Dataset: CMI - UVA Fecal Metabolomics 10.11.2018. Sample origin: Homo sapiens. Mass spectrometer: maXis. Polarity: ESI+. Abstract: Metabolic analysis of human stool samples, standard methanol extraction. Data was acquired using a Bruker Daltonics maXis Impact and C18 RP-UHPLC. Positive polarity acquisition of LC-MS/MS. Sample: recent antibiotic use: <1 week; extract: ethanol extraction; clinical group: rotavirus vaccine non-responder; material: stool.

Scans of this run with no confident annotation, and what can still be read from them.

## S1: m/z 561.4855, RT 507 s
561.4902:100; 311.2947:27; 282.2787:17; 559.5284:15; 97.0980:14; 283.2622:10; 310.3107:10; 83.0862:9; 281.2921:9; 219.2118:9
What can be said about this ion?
Low-mass fragments fit 83.0862 C6H11+.

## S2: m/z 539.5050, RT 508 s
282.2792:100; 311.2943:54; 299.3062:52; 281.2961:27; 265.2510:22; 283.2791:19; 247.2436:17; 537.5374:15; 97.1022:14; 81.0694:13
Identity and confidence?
Ion formula probably C34H67O4+. This scan alone may not settle the call. Much of the strong signal is not assigned to this ion.

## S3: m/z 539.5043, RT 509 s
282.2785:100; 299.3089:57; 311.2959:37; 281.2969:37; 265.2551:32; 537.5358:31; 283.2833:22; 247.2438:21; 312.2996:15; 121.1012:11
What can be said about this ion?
Ion formula probably C34H67O4+. This scan alone may not settle the call. Much of the strong signal is not assigned to this ion.

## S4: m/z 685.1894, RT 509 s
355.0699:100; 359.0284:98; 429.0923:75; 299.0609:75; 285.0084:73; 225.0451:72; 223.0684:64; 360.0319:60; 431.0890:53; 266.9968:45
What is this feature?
No confident match or formula.

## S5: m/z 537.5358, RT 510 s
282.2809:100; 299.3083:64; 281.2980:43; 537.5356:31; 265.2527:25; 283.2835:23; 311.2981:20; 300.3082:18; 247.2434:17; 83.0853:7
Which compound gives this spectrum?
[M+H]+ of C34H68N2O2; a weak lead is N-[2-(hexadecanoylamino)ethyl]hexadecanamide, CCCCCCCCCCCCCCCC(=O)NCCNC(=O)CCCCCCCCCCCCCCC or something close to it. Estimated probability 0.62.
Assigned peaks: 83.0853: C6H11+ | 247.2434: C18H31+ | 265.2527: C18H33O+ | 282.2809: C18H36NO+ | 299.3083: C18H39N2O+ | 537.5356: C34H69N2O2+ precursor
Chance of each structure for C34H68N2O2 [M+H]+: N-[2-(hexadecanoylamino)ethyl]hexadecanamide, CCCCCCCCCCCCCCCC(=O)NCCNC(=O)CCCCCCCCCCCCCCC (62%) | other (38%)

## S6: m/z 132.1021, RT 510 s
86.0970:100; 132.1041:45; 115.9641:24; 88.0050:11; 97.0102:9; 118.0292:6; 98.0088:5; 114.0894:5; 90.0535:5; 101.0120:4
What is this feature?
[M+H]+ of C6H13NO2; a weak lead is Leucine, CC(C)CC(N)C(=O)O or something close to it. Estimated probability 0.51.
Assigned peaks: 86.0970: C5H12N+ (CH2O2 lost)
Chance of each structure for C6H13NO2 [M+H]+: Leucine, CC(C)CC(N)C(=O)O (51%) | Isoleucine, CCC(C)C(N)C(=O)O (7%) | other (42%)

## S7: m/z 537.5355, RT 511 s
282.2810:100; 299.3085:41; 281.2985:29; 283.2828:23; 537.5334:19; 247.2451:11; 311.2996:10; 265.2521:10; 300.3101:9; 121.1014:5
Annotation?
Ion C34H69N2O2+, likely [M+H]+ of C34H68N2O2; structure open. This scan alone may not settle the call. Estimated probability 0.73.
Assigned peaks: 121.1014: C9H13+ | 282.2810: C18H36NO+ | 299.3085: C18H39N2O+ | 537.5334: C34H69N2O2+ precursor
Chance of each structure for C34H68N2O2 [M+H]+: N-[2-(hexadecanoylamino)ethyl]hexadecanamide, CCCCCCCCCCCCCCCC(=O)NCCNC(=O)CCCCCCCCCCCCCCC (20%) | 2-hexyl-N-[2-(2-hexyldecanoylamino)ethyl]decanamide, CCCCCCCCC(CCCCCC)C(=O)NCCNC(=O)C(CCCCCC)CCCCCCCC (6%) | other (74%)

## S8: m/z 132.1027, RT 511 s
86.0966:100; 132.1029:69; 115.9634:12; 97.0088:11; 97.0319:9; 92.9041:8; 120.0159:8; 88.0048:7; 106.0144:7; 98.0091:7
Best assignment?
[M+H]+ of C6H13NO2; a weak lead is Leucine, CC(C)CC(N)C(=O)O or something close to it. Estimated probability 0.51.
Assigned peaks: 86.0966: C5H12N+ (CH2O2 lost) | 132.1029: C6H14NO2+ precursor
Chance of each structure for C6H13NO2 [M+H]+: Leucine, CC(C)CC(N)C(=O)O (51%) | Isoleucine, CCC(C)C(N)C(=O)O (7%) | other (42%)

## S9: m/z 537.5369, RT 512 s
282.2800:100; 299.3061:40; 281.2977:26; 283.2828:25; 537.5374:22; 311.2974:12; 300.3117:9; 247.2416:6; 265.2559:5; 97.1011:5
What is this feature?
[M+H]+ of C34H68N2O2; a weak lead is N-[2-(hexadecanoylamino)ethyl]hexadecanamide, CCCCCCCCCCCCCCCC(=O)NCCNC(=O)CCCCCCCCCCCCCCC or something close to it. Estimated probability 0.65.
Assigned peaks: 97.1011: C7H13+ | 281.2977: C18H37N2+ | 282.2800: C18H36NO+ | 299.3061: C18H39N2O+ | 311.2974: C20H39O2+ | 537.5374: C34H69N2O2+ precursor
Chance of each structure for C34H68N2O2 [M+H]+: N-[2-(hexadecanoylamino)ethyl]hexadecanamide, CCCCCCCCCCCCCCCC(=O)NCCNC(=O)CCCCCCCCCCCCCCC (65%) | other (35%)

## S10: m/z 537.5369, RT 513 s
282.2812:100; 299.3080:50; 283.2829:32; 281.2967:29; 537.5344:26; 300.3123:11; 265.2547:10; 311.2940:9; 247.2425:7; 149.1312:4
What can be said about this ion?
[M+H]+ of C34H68N2O2; a weak lead is N-[2-(hexadecanoylamino)ethyl]hexadecanamide, CCCCCCCCCCCCCCCC(=O)NCCNC(=O)CCCCCCCCCCCCCCC or something close to it. Estimated probability 0.65.
Assigned peaks: 247.2425: C18H31+ | 265.2547: C18H33O+ | 281.2967: C18H37N2+ | 282.2812: C18H36NO+ | 299.3080: C18H39N2O+ | 537.5344: C34H69N2O2+ precursor
Chance of each structure for C34H68N2O2 [M+H]+: N-[2-(hexadecanoylamino)ethyl]hexadecanamide, CCCCCCCCCCCCCCCC(=O)NCCNC(=O)CCCCCCCCCCCCCCC (65%) | other (35%)

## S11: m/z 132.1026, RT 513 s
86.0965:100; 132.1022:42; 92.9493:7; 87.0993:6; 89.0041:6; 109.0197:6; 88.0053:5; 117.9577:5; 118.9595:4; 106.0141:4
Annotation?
Ion C6H14NO2+, likely [M+H]+ of C6H13NO2; structure open. This scan alone may not settle the call. Estimated probability 0.93.
Assigned peaks: 86.0965: C5H12N+ (CH2O2 lost) | 132.1022: C6H14NO2+ precursor
Chance of each structure for C6H13NO2 [M+H]+: Leucine, CC(C)CC(N)C(=O)O (47%) | Isoleucine, CCC(C)C(N)C(=O)O (6%) | other (47%)

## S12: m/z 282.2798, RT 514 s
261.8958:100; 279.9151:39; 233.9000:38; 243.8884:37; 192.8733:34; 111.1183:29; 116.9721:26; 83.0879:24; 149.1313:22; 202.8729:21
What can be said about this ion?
Ion formula probably C18H36NO+. Much of the strong signal is not assigned to this ion.

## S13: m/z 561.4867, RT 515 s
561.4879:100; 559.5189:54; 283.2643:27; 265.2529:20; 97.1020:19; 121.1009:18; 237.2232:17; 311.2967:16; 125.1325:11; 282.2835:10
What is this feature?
Low-mass fragments fit 125.1325 C9H17+, 121.1009 C9H13+, 97.1020 C7H13+.

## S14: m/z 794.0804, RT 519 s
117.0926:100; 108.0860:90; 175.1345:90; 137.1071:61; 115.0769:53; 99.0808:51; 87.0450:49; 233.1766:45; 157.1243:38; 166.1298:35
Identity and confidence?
Low-mass fragments fit 137.1071 C8H13N2+, 87.0450 C4H7O2+.

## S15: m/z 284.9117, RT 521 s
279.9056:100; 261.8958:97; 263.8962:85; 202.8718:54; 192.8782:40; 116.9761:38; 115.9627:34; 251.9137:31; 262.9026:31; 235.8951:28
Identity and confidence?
Reads as inorganic or metal-containing ion. Estimated probability 0.65.

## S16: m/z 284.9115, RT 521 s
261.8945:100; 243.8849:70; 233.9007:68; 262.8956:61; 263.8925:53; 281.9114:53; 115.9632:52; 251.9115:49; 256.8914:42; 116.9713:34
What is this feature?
Reads as inorganic or metal-containing ion. Estimated probability 0.65.

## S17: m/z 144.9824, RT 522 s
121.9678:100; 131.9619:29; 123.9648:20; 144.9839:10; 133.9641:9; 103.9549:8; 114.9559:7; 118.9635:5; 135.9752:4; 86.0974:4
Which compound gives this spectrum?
Reads as inorganic or metal-containing ion. Estimated probability 0.80.

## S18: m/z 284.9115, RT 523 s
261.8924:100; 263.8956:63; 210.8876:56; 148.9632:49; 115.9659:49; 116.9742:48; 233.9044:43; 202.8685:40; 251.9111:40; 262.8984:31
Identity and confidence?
Reads as inorganic or metal-containing ion. Estimated probability 0.65.

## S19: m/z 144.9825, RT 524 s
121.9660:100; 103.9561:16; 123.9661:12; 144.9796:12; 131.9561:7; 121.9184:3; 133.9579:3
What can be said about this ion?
Reads as inorganic or metal-containing ion. Estimated probability 0.80.

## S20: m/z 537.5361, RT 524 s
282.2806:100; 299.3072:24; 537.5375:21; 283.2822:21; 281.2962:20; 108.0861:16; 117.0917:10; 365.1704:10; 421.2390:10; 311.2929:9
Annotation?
Ion formula probably C34H69N2O2+. Estimated probability 0.58.
Assigned peaks: 117.0917: C6H13O2+ | 281.2962: C18H37N2+ | 282.2806: C18H36NO+ | 299.3072: C18H39N2O+ | 537.5375: C34H69N2O2+ precursor
Chance of each structure for C34H68N2O2 [M+H]+: N-[2-(hexadecanoylamino)ethyl]hexadecanamide, CCCCCCCCCCCCCCCC(=O)NCCNC(=O)CCCCCCCCCCCCCCC (32%) | 2-hexyl-N-[2-(2-hexyldecanoylamino)ethyl]decanamide, CCCCCCCCC(CCCCCC)C(=O)NCCNC(=O)C(CCCCCC)CCCCCCCC (4%) | other (64%)

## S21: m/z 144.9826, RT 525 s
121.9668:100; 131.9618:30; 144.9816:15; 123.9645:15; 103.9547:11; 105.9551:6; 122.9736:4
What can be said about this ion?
Reads as inorganic or metal-containing ion. Estimated probability 0.80.

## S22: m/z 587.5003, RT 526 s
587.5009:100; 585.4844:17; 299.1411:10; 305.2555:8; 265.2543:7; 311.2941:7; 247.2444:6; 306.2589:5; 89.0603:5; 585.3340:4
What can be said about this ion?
Low-mass fragments fit 89.0603 C4H9O2+.

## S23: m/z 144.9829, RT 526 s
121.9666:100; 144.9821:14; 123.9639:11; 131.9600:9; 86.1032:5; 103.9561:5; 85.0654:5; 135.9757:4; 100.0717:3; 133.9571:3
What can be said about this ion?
Reads as inorganic or metal-containing ion. Estimated probability 0.80.

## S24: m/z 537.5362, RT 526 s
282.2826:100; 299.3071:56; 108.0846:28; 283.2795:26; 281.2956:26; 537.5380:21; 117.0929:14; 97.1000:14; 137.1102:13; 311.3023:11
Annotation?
Ion formula probably C34H69N2O2+. Much of the strong signal is not assigned to this ion.

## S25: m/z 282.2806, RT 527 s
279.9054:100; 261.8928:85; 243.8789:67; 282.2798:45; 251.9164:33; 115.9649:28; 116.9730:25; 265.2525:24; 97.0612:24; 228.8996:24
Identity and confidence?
Ion formula probably C18H36NO+. Much of the strong signal is not assigned to this ion.

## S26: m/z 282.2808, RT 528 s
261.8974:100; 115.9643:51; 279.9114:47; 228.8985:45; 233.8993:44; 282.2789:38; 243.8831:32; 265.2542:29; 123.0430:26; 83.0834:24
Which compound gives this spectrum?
Losses from the precursor: NH3 to 265.2542.

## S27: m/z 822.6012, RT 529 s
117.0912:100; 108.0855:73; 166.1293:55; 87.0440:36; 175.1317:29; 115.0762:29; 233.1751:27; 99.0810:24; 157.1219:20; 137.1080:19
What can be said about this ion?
Low-mass fragments fit 137.1080 C8H13N2+, 115.0762 C6H11O2+, 99.0810 C6H11O+, 87.0440 C4H7O2+.

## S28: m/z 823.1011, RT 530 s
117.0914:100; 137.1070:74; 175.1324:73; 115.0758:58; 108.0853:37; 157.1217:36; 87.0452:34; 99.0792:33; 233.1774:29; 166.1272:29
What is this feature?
Low-mass fragments fit 115.0758 C6H11O2+, 87.0452 C4H7O2+.

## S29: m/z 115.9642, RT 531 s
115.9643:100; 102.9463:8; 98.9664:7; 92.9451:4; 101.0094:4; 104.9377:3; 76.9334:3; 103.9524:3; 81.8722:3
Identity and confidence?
Reads as inorganic or metal-containing ion. Estimated probability 0.65.

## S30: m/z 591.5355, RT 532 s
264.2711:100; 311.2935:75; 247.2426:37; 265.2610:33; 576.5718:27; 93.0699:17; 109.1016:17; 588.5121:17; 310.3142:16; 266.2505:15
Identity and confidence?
Ion formula probably C38H71O4+. Much of the strong signal is not assigned to this ion.
